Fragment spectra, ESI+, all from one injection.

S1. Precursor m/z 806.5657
  146.981: 24
  184.072: 100
  185.077: 7
  478.328: 14 [C24H49NO6P+]
  502.324: 12
  597.483: 8 [C32H70O7P+]
  598.482: 6
  623.504: 10 [C41H67O4+]
  747.498: 8 [C43H72O8P+ loss of C3H9N]
  780.546: 14
Likely formula C46H80NO8P ([M+H]+, ion C46H81NO8P+). Class: Glycerophospholipids. Estimated probability 0.76. RT 403 s.

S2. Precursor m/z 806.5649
  146.981: 13
  184.072: 100
  185.074: 7
  502.329: 12 [C26H49NO6P+]
  597.482: 7
  623.495: 10
  624.506: 7
  747.496: 11 [C43H72O8P+ loss of C3H9N]
  780.544: 6
  806.571: 11 [C46H81NO8P+ precursor]
Likely the lipid PC 38:6 (C46H80NO8P, [M+H]+). Estimated probability 0.76. RT 418 s.

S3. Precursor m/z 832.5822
  146.981: 18 [C2H5NaO4P+]
  184.072: 100
  627.539: 5
  647.500: 7
  649.516: 25
  650.519: 11
  651.531: 5
  773.509: 18 [C43H75NaO8P+ loss of C3H9N]
  774.518: 7
  832.582: 20
Tentative composition C46H84NNaO8P+. Class: Glycerophospholipids. Estimated probability 0.61. RT 518 s.

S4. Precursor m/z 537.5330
  281.294: 11 [C18H37N2+]
  282.279: 100 [C18H36NO+]
  283.281: 17
  299.306: 14 [C18H39N2O+]
[M+H]+ of C34H68N2O2; a weak lead is N-[2-(hexadecanoylamino)ethyl]hexadecanamide, CCCCCCCCCCCCCCCC(=O)NCCNC(=O)CCCCCCCCCCCCCCC or something close to it. Estimated probability 0.67. RT 668 s.
Candidates for C34H68N2O2 [M+H]+, with the chance of each: N-[2-(hexadecanoylamino)ethyl]hexadecanamide, CCCCCCCCCCCCCCCC(=O)NCCNC(=O)CCCCCCCCCCCCCCC, p=0.67 | something else, p=0.33

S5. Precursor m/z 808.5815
  124.999: 7
  146.980: 26
  184.072: 100
  603.528: 6
  625.512: 21
  626.522: 8
  749.508: 13 [C43H74O8P+ loss of C3H9N]
  751.526: 6 [C43H76O8P+ loss of C3H7N]
  806.558: 10
  808.583: 23 [C46H83NO8P+ precursor]
Tentative composition C46H83NO8P+. Another ion of the same compound would help confirm this. Estimated probability 0.53. RT 615 s.

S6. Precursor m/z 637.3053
  147.116: 6 [C11H15+]
  337.023: 35 [C11H15O8P2+]
  393.085: 39 [C15H23O8P2+]
  469.117: 9 [C21H27O8P2+]
  525.179: 43 [C25H35O8P2+]
  526.184: 10
  581.242: 100 [C29H43O8P2+ loss of C4H8]
  582.246: 28
  583.249: 7
  637.304: 25 [C33H51O8P2+ precursor]
Tentative composition C33H51O8P2+. Estimated probability 0.58. RT 486 s.
Candidates for C33H50O8P2 [M+H]+, with the chance of each: CC(C)(C)c1ccc(OP2(=O)OCC3(CO2)COP(=O)(Oc2ccc(C(C)(C)C)cc2C(C)(C)C)OC3)c(C(C)(C)C)c1, p=0.47 | something else, p=0.53

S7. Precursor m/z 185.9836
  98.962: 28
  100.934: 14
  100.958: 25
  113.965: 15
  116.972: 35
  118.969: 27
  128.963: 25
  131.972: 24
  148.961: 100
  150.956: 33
Reads as inorganic or metal-containing ion. Estimated probability 0.65. RT 746 s.

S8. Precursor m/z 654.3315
  109.100: 6
  254.989: 7
  337.018: 8 [C18H11O3P2+]
  393.089: 18 [C18H21NO5P2+•]
  469.119: 8 [C21H27O8P2+]
  525.177: 14 [C25H35O8P2+]
  581.243: 100 [C29H43O8P2+ loss of C4H11N]
  582.251: 24 [C29H44O8P2+•]
  637.307: 49 [C33H51O8P2+ loss of NH3]
  638.314: 10 [C33H52O8P2+•]
Tentative composition C33H54NO8P2+. The call may need more than this one scan. Estimated probability 0.65. RT 488 s.
Candidates for C33H50O8P2 [M+NH4]+, with the chance of each: CC(C)(C)c1ccc(OP2(=O)OCC3(CO2)COP(=O)(Oc2ccc(C(C)(C)C)cc2C(C)(C)C)OC3)c(C(C)(C)C)c1, p=0.34 | something else, p=0.66

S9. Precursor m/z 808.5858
  146.982: 25
  184.073: 100
  185.076: 7
  603.531: 14 [C39H71O4+]
  624.508: 7 [C37H71NO4P+]
  625.518: 30
  626.524: 11
  749.506: 23 [C43H74O8P+ loss of C3H9N]
  750.531: 7
  808.579: 24 [C46H83NO8P+ precursor]
A weak lead: PC 38:5, C46H82NO8P, [M+H]+. Another ion of the same compound would help confirm this. Estimated probability 0.61. RT 622 s.

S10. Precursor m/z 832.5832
  146.981: 29 [C2H5NaO4P+]
  184.072: 100
  627.531: 10
  649.517: 36
  650.522: 20 [C37H74NNaO4P+]
  651.527: 6
  773.509: 29 [C43H75NaO8P+ loss of C3H9N]
  774.513: 12
  775.515: 4
  832.581: 34 [C46H84NNaO8P+ precursor]
Tentative composition C46H84NNaO8P+. Estimated probability 0.61. RT 559 s.

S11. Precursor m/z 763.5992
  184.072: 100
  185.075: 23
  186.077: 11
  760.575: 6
Tentative composition C41H84N2O8P+. Estimated probability 0.68. RT 435 s.

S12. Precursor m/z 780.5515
  146.981: 100 [C2H5NaO4P+]
  184.072: 73
  502.330: 14 [C26H49NO6P+]
  575.504: 46 [C37H67O4+]
  576.508: 17
  597.486: 87
  598.486: 29
  721.478: 70 [C39H71NaO8P+ loss of C3H9N]
  722.479: 27
  780.549: 73 [C42H80NNaO8P+ precursor]
Likely formula C42H80NO8P ([M+Na]+, ion C42H80NNaO8P+). Class: Glycerophospholipids. Estimated probability 0.74. RT 407 s.

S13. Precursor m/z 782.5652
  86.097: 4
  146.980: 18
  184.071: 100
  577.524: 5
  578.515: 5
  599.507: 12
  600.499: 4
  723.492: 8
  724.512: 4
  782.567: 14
Composition C42H82NNaO8P+; not identified further. RT 618 s.

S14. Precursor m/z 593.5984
  197.090: 4
  309.327: 26 [C20H41N2+]
  310.267: 3
  310.310: 100 [C20H40NO+]
  311.311: 34
  327.337: 22 [C20H43N2O+]
  328.339: 13
  357.362: 4
  593.596: 4 [C38H77N2O2+ precursor]
Likely CCCCCCCCCCCCCCCCCC(=O)NCCNC(=O)CCCCCCCCCCCCCCCCC or a close isomer (C38H76N2O2, [M+H]+). Estimated probability 0.75. RT 668 s.
Candidates for C38H76N2O2 [M+H]+, with the chance of each: CCCCCCCCCCCCCCCCCC(=O)NCCNC(=O)CCCCCCCCCCCCCCCCC, p=0.75 | something else, p=0.25

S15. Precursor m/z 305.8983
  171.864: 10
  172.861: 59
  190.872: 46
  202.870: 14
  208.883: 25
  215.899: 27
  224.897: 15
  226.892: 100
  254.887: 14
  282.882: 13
Reads as inorganic or metal-containing ion. Estimated probability 0.80. RT 741 s.

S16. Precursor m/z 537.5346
  281.295: 12 [C18H37N2+]
  282.278: 100 [C18H36NO+]
  283.280: 16
  299.304: 15 [C18H39N2O+]
  300.307: 4
[M+H]+ of C34H68N2O2; a weak lead is N-[2-(hexadecanoylamino)ethyl]hexadecanamide, CCCCCCCCCCCCCCCC(=O)NCCNC(=O)CCCCCCCCCCCCCCC or something close to it. Estimated probability 0.68. RT 669 s.
Candidates for C34H68N2O2 [M+H]+, with the chance of each: N-[2-(hexadecanoylamino)ethyl]hexadecanamide, CCCCCCCCCCCCCCCC(=O)NCCNC(=O)CCCCCCCCCCCCCCC, p=0.68 | something else, p=0.32

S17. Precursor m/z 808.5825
  146.981: 23 [C2H5NaO4P+]
  184.072: 100
  623.501: 15
  624.505: 6
  625.515: 11
  747.493: 11
  748.498: 6
  749.508: 8 [C41H75NaO8P+ loss of C3H9N]
  806.566: 14
  808.580: 15 [C44H84NNaO8P+ precursor]
Tentative composition C44H84NNaO8P+. Another ion of the same compound would help confirm this. Estimated probability 0.56. RT 488 s.

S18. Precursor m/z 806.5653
  146.980: 13
  184.073: 100
  185.074: 9
  478.328: 10 [C24H49NO6P+]
  502.331: 14 [C26H49NO6P+]
  623.503: 8
  624.509: 8 [C37H71NO4P+]
  747.495: 10 [C43H72O8P+ loss of C3H9N]
  780.551: 12 [C44H79NO8P+ loss of C2H2]
  806.561: 11 [C46H81NO8P+ precursor]
Likely the lipid PC 38:6 (C46H80NO8P, [M+H]+). Estimated probability 0.79. RT 417 s.

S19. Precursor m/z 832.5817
  146.981: 58 [C2H5NaO4P+]
  184.072: 100
  627.531: 14
  649.516: 92
  650.520: 38
  651.528: 10
  773.509: 51 [C43H75NaO8P+ loss of C3H9N]
  774.511: 24
  775.516: 8
  832.582: 72 [C46H84NNaO8P+ precursor]
Tentative composition C46H84NNaO8P+. Estimated probability 0.61. RT 525 s.

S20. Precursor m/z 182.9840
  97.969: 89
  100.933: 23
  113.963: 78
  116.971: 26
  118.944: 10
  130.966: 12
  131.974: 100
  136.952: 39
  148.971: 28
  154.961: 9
Reads as inorganic or metal-containing ion. Estimated probability 0.80. RT 744 s.

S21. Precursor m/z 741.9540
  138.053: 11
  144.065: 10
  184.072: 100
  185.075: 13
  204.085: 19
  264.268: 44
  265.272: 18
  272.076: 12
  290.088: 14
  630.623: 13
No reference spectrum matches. No confident formula. Low-mass fragments fit 144.065 C6H10NO3+. RT 434 s.

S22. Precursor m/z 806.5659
  146.982: 21
  184.073: 100
  185.074: 8
  478.330: 8 [C24H49NO6P+]
  502.329: 10 [C26H49NO6P+]
  597.484: 8
  623.498: 8 [C34H72O7P+]
  721.476: 9 [C41H70O8P+ loss of C5H11N]
  780.554: 9 [C44H79NO8P+ loss of C2H2]
  806.571: 9 [C46H81NO8P+ precursor]
Likely formula C46H80NO8P ([M+H]+, ion C46H81NO8P+). Estimated probability 0.76. RT 416 s.

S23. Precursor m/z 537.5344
  281.294: 14 [C18H37N2+]
  282.278: 100 [C18H36NO+]
  283.281: 18
  299.305: 11 [C18H39N2O+]
  300.308: 3
[M+H]+ of C34H68N2O2; a weak lead is N-[2-(hexadecanoylamino)ethyl]hexadecanamide, CCCCCCCCCCCCCCCC(=O)NCCNC(=O)CCCCCCCCCCCCCCC or something close to it. Estimated probability 0.68. RT 672 s.
Candidates for C34H68N2O2 [M+H]+, with the chance of each: N-[2-(hexadecanoylamino)ethyl]hexadecanamide, CCCCCCCCCCCCCCCC(=O)NCCNC(=O)CCCCCCCCCCCCCCC, p=0.68 | something else, p=0.32

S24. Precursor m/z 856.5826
  146.981: 38 [C2H5NaO4P+]
  651.536: 17 [C43H71O4+]
  652.538: 8
  673.516: 100
  674.519: 44
  675.523: 11
  797.509: 70 [C45H75NaO8P+ loss of C3H9N]
  798.512: 31
  799.518: 9
  856.582: 71 [C48H84NNaO8P+ precursor]
A weak lead: PC 40:6, C48H84NO8P, [M+Na]+. Estimated probability 0.56. RT 729 s.

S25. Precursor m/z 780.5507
  146.981: 57 [C2H5NaO4P+]
  184.072: 100
  502.326: 8
  575.501: 25
  576.506: 10
  597.484: 57
  598.489: 20
  721.477: 45 [C39H71NaO8P+ loss of C3H9N]
  722.477: 18
  780.552: 47
Tentative composition C42H80NNaO8P+. Class: Glycerophospholipids. Estimated probability 0.62. RT 439 s.

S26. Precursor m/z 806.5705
  146.982: 18
  184.072: 100
  478.326: 10
  502.326: 17 [C26H49NO6P+]
  503.333: 8
  597.485: 11
  623.499: 10 [C34H72O7P+]
  721.485: 13
  747.496: 11 [C43H72O8P+ loss of C3H9N]
  780.550: 22 [C44H79NO8P+ loss of C2H2]
Likely formula C46H80NO8P ([M+H]+, ion C46H81NO8P+). Estimated probability 0.84. RT 394 s.

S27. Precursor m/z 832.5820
  146.982: 26 [C2H5NaO4P+]
  184.072: 100
  627.535: 7
  649.516: 34
  650.520: 16
  651.528: 6
  773.512: 25 [C43H75NaO8P+ loss of C3H9N]
  774.509: 12
  775.518: 6
  832.581: 24 [C46H84NNaO8P+ precursor]
Tentative composition C46H84NNaO8P+. Estimated probability 0.61. RT 520 s.

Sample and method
Mass spectrometer: impact
Method: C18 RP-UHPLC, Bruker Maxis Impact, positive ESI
Run type: blank
Dataset: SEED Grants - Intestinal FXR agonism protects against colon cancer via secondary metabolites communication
